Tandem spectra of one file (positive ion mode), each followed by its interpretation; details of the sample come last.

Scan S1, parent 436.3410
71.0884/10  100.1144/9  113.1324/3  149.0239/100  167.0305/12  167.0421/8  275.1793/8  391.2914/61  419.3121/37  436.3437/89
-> The ion is C26H46NO4+. This scan alone may not settle the call. RT 4.9 min.

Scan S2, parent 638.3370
223.0518/3  271.2048/3  279.1146/4  335.1775/4 [C19H28O3P+]  397.0607/1  453.1206/7 [C21H27O7P2+]  509.1844/24 [C25H35O7P2+]  565.2476/19 [C29H43O7P2+ (C4H11N lost)]  621.3107/100 [C33H51O7P2+ (NH3 lost)]  638.3368/19 [C33H54NO7P2+ (precursor)]
-> Tentative composition C33H54NO7P2+. RT 4.9 min.
Chance of each structure for C33H50O7P2 [M+NH4]+: CC(C)(C)c1ccc(OP2OCC3(CO2)COP(=O)(Oc2ccc(C(C)(C)C)cc2C(C)(C)C)OC3)c(C(C)(C)C)c1 0.39; not listed 0.61

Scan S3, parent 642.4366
105.0708/11 [C8H9+]  239.2432/2  385.3010/7  505.3581/7  519.3124/3  519.3325/3  607.4036/3  625.3284/9  625.4072/100 [C38H57O7+ (NH3 lost)]  642.4338/54 [C38H60NO7+ (precursor)]
-> Tentative composition C38H60NO7+. RT 4.9 min.
Chance of each structure for C38H56O7 [M+NH4]+: CCCCCCCCCCCCCCCC(=O)OCC(O)C1OC(c2ccc(C)cc2)OC2COC(c3ccc(C)cc3)OC21 (in silico) 0.10; not listed 0.90

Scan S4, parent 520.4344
70.0722/2  88.0776/24  88.1133/55 [C5H14N+]  100.1122/12 [C6H14N+]  133.0841/3  184.0744/4  437.2410/3  503.2960/8  503.3249/4  520.4329/100 [C30H59NNaO4+ (precursor)]
-> Tentative composition C30H59NNaO4+. Another ion of the same compound would help confirm this. RT 5.0 min.

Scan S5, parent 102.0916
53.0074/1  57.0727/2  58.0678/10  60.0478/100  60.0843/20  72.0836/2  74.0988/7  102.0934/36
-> Tentative composition C5H12NO+. RT 5.0 min.

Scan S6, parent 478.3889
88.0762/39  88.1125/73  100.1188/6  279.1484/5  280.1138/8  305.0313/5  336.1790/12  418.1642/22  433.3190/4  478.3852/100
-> Fragments with one fitting formula: 88.1125 C5H14N+, 88.0762 C4H10NO+. No confident formula. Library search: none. RT 5.0 min.

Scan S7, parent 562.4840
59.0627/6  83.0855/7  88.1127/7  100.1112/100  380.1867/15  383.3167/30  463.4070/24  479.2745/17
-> Fragments with one fitting formula: 100.1112 C6H14N+, 88.1127 C5H14N+, 83.0855 C6H11+. No confident formula. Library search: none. RT 5.0 min.

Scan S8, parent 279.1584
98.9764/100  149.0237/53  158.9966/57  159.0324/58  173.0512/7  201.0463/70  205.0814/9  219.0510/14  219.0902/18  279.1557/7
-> Likely calcium adduct ion: CaC10H27N2O4+. RT 5.1 min.

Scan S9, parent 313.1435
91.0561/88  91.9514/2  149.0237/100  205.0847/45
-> The ion is C19H21O4+. This scan alone may not settle the call. RT 5.1 min.

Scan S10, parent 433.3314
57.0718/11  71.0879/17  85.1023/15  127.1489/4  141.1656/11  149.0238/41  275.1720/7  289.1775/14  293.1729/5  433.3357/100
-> Fragments with one fitting formula: 127.1489 C9H19+, 85.1023 C6H13+. No confident formula. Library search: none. RT 5.1 min.

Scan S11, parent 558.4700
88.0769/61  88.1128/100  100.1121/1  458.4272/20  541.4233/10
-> Fragments with one fitting formula: 88.1128 C5H14N+, 88.0769 C4H10NO+. Tentative formulas, best first: C32H64NO6+ (71% of fragment height). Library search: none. RT 5.1 min.

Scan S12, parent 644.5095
171.1002/5  227.1275/24 [C12H19O4+]  371.2417/25 [C20H35O6+]  439.3791/38 [C27H51O4+]  459.2816/4  465.3598/2  483.3680/100 [C28H51O6+]  609.4701/78 [C36H65O7+ (H2O + NH3 lost)]  627.4786/5  644.5082/94 [C36H70NO8+ (precursor)]
-> Tentative composition C36H70NO8+. RT 5.1 min.

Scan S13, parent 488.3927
57.0727/3  127.1120/7 [C8H15O+]  155.1429/1  299.2219/19 [C17H31O4+]  327.2536/100 [C19H35O4+]  355.2856/12 [C21H39O4+]  383.3155/3  488.3954/48 [C27H54NO6+ (precursor)]
-> Tentative composition C27H54NO6+. RT 5.1 min.

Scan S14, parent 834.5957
236.2382/16 [C16H30N+]  264.2679/5 [C18H34N+]  444.3847/5 [C29H50NO2+]  474.4679/9 [C32H60NO+]  492.4786/72 [C32H62NO2+]  510.4891/12 [C32H64NO3+]  654.5351/3  776.5815/3  816.5797/89 [C44H82NO12+ (H2O lost)]  834.5922/100 [C44H84NO13+ (precursor)]
-> Tentatively the lipid Hex2Cer 32:1;O2 (C44H83NO13, [M+H]+). RT 5.2 min.

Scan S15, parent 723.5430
146.9815/1  500.4833/1  540.4745/21 [C34H63NNaO2+]  664.4667/31 [C36H68NNaO6P+ (C3H9N lost)]  721.2339/1  723.5398/100 [C39H77N2NaO6P+ (precursor)]
-> Tentatively the lipid SM 34:2;O2 (C39H77N2O6P, [M+Na]+). RT 5.2 min.

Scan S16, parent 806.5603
184.0731/17 [C5H15NO4P+]  537.3398/2  550.3491/2 [C27H53NO8P+]  650.4409/2 [C33H65NO9P+]  661.4676/28  665.4686/3  723.5441/2  724.5465/10 [C38H79NO9P+ (C4H2O2 lost)]  748.5534/11  806.5536/100 [C42H81NO11P+ (precursor)]
-> Tentative composition C42H81NO11P+. RT 5.3 min.

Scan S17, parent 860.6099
184.0721/3  262.2532/14 [C18H32N+]  264.2676/5 [C18H34N+]  500.4843/8 [C34H62NO+]  518.4917/64 [C34H64NO2+]  536.5047/9 [C34H66NO3+]  802.5369/14 [C42H76NO13+ (C4H10 lost)]  802.5919/5  842.5960/62 [C46H84NO12+ (H2O lost)]  860.6044/100 [C46H86NO13+ (precursor)]
-> Tentatively the lipid Hex2Cer 34:2;O2 (C46H85NO13, [M+H]+). RT 5.3 min.

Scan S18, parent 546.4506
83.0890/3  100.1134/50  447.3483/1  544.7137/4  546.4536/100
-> Tentative composition C34H60NO4+. This scan alone may not settle the call. RT 5.3 min.

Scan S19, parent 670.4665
119.0860/20 [C9H11+]  267.2651/3  385.2969/4  413.3247/4 [C24H45O5+]  515.3786/3  519.3720/5  533.3829/7 [C32H53O6+]  635.4324/1  653.4398/100 [C40H61O7+ (NH3 lost)]  670.4655/45 [C40H64NO7+ (precursor)]
-> Likely formula C40H60O7 ([M+NH4]+, ion C40H64NO7+). RT 5.4 min.
Chance of each structure for C40H60O7 [M+NH4]+: CCCCCCCCCCCCCCCCCC(=O)OCC(O)C1OC(c2ccc(C)cc2)OC2COC(c3ccc(C)cc3)OC21 0.30; CCCCCCCCCCCCCCCCCC(=O)OCC(O)C1OC(c2ccc(C)c(C)c2)OC2COC(c3ccccc3)OC21 (in silico) 0.03; CCCCCCCCCCCCCCCC(=O)OCC(O)C1OC(c2ccc(CC)cc2)OC2COC(c3ccc(CC)cc3)OC21 (in silico) 0.03; not listed 0.64

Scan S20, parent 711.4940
146.9812/2  528.4749/63  652.4664/100 [C41H64O6+•]
-> Tentative composition C42H67N2O7+. Another ion of the same compound would help confirm this. RT 5.4 min.

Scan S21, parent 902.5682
339.2888/5 [C21H39O3+]  625.5196/100  885.5471/15 [C47H82O13P+ (NH3 lost)]  902.5649/23
-> Likely formula C47H81O13P ([M+NH4]+, ion C47H85NO13P+). RT 5.4 min.

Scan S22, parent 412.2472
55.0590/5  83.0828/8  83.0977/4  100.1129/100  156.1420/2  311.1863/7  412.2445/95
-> Fragments with one fitting formula: 100.1129 C6H14N+. Tentative formulas, best first: C18H39NO7P+ (59% of fragment height). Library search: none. RT 5.4 min.

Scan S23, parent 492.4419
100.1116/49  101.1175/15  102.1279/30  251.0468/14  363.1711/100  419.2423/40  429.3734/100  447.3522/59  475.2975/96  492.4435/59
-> Tentative composition C31H58NO3+. This scan alone may not settle the call. RT 5.4 min.

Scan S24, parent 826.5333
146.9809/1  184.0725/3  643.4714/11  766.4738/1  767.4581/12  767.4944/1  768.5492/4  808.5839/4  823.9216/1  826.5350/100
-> Tentative composition C46H78NNaO8P+. Another ion of the same compound would help confirm this. RT 5.5 min.

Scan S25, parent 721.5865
100.1117/1  125.0001/1  184.0732/39 [C5H15NO4P+]  185.0760/1  622.3120/1  622.3522/1  721.5847/100 [C39H82N2O7P+ (precursor)]
-> Likely formula C39H81N2O7P ([M+H]+, ion C39H82N2O7P+). RT 5.5 min.

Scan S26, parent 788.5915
184.0734/14 [C5H15NO4P+]  730.5370/100 [C40H77NO8P+ (C2H6N2 lost)]  788.5902/23 [C42H83N3O8P+ (precursor)]
-> Tentative composition C42H83N3O8P+. RT 5.6 min.
Chance of each structure for C42H82N3O8P [M+H]+: CCCCCCCCCCCCCCCC(=O)OCC(COP(=O)([O-])OCC[N+](C)(C)C)OC(=O)CCCCCCCCCCCCC1(CCCC)N=N1 0.14; CCCCCCCCCCCCCCCCCC(=O)OCC(COP(=O)([O-])OCC[N+](C)(C)C)OC(=O)CCCCCCCCCCC1(CCCC)N=N1 0.05; CCCCCCCCCCCCCCCCCC(=O)OCC(COP(=O)([O-])OCC[N+](C)(C)C)OC(=O)CCCCC1(CCCCCCCCCC)N=N1 0.03; not listed 0.78

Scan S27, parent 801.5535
203.1433/9 [C14H19O+]  219.1741/100 [C15H23O+]  560.2748/1  566.3588/2  616.3365/2  672.4008/2  728.4634/8 [C44H62N3O6+ (C4H11N lost)]  784.5239/36 [C48H70N3O6+ (NH3 lost)]  798.9905/2  801.5498/58 [C48H73N4O6+ (precursor)]
-> [M+NH4]+ of C48H69N3O6; best candidate, uncertain: Irganox 3114, CC(C)(C)c1cc(Cn2c(=O)n(Cc3cc(C(C)(C)C)c(O)c(C(C)(C)C)c3)c(=O)n(Cc3cc(C(C)(C)C)c(O)c(C(C)(C)C)c3)c2=O)cc(C(C)(C)C)c1O. RT 5.6 min.
Chance of each structure for C48H69N3O6 [M+NH4]+: Irganox 3114, CC(C)(C)c1cc(Cn2c(=O)n(Cc3cc(C(C)(C)C)c(O)c(C(C)(C)C)c3)c(=O)n(Cc3cc(C(C)(C)C)c(O)c(C(C)(C)C)c3)c2=O)cc(C(C)(C)C)c1O 0.66; not listed 0.34

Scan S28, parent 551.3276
251.0492/2  327.0778/30 [C18H16O4P+]  383.1421/41 [C22H24O4P+]  439.2032/93 [C26H32O4P+]  493.6783/4  495.2664/62 [C30H40O4P+ (C4H8 lost)]  551.3284/100 [C34H48O4P+ (precursor)]
-> [M+H]+ of C34H47O4P; best candidate, uncertain: bis(2,4-ditert-butylphenyl) phenyl phosphate, CC(C)(C)c1ccc(OP(=O)(Oc2ccccc2)Oc2ccc(C(C)(C)C)cc2C(C)(C)C)c(C(C)(C)C)c1. RT 5.6 min.
Chance of each structure for C34H47O4P [M+H]+: bis(2,4-ditert-butylphenyl) phenyl phosphate, CC(C)(C)c1ccc(OP(=O)(Oc2ccccc2)Oc2ccc(C(C)(C)C)cc2C(C)(C)C)c(C(C)(C)C)c1 0.55; not listed 0.45

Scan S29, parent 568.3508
327.0803/8 [C18H16O4P+]  383.1394/15 [C22H24O4P+]  439.2037/54 [C26H32O4P+]  495.2627/41  551.3264/100 [C34H48O4P+ (NH3 lost)]  568.3565/11 [C34H51NO4P+ (precursor)]
-> Likely formula C34H47O4P ([M+NH4]+, ion C34H51NO4P+). RT 5.6 min.
Chance of each structure for C34H47O4P [M+NH4]+: bis(2,4-ditert-butylphenyl) phenyl phosphate, CC(C)(C)c1ccc(OP(=O)(Oc2ccccc2)Oc2ccc(C(C)(C)C)cc2C(C)(C)C)c(C(C)(C)C)c1 0.22; CC(C)(C)c1ccc(OP(=O)(Oc2ccc(C(C)(C)C)cc2)Oc2ccc(C(C)(C)C)cc2C(C)(C)C)cc1 (in silico) 0.12; not listed 0.66

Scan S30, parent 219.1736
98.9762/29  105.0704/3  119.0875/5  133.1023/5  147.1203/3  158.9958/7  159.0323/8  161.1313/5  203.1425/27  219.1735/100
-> Fragments with one fitting formula: 133.1023 C10H13+, 105.0704 C8H9+. No confident formula. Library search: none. RT 5.6 min.

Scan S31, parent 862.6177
264.2676/32 [C18H34N+]  282.2802/4  502.4968/15 [C34H64NO+]  520.5056/98  538.5184/14 [C34H68NO3+]  682.5627/5 [C40H76NO7+]  802.5402/6  804.5541/18  844.6125/100 [C46H86NO12+ (H2O lost)]  862.6213/91 [C46H88NO13+ (precursor)]
-> Tentatively the lipid Hex2Cer 34:1;O2 (C46H87NO13, [M+H]+). RT 5.8 min.

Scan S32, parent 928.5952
341.3058/1  651.5338/100  911.5596/14 [C49H84O13P+ (NH3 lost)]  928.5883/16 [C49H87NO13P+ (precursor)]
-> Tentatively the lipid PI 40:6 (C49H83O13P, [M+NH4]+). RT 5.8 min.

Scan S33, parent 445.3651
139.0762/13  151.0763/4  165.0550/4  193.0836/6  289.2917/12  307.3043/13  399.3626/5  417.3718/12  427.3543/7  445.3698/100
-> The ion is C29H49O3+. This scan alone may not settle the call. RT 5.9 min.

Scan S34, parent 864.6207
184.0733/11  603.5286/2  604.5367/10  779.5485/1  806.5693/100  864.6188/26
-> Tentative composition C46H88NO13+. The selected precursor is its M+2 isotope peak. RT 5.9 min.

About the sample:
Organism: Homo sapiens
Treatment: peak exercise
Clinical group: scleroderma, low risk of PAH
Material: plasma
Method: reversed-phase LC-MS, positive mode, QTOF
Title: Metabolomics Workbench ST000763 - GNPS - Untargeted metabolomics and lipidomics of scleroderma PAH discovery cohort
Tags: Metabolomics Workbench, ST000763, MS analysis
